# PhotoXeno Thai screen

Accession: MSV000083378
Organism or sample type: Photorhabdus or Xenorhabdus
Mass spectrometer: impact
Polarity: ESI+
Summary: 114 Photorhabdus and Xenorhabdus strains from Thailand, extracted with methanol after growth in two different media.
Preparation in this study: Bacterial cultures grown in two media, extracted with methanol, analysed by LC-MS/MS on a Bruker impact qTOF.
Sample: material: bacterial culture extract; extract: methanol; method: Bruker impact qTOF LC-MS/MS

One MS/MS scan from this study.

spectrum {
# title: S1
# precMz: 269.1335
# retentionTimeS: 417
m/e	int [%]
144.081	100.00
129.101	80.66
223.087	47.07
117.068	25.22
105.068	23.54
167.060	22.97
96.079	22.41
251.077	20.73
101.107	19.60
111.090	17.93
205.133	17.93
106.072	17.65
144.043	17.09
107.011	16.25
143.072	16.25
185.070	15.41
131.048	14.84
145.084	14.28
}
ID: By mass alone: 101.107 C5H13N2+.
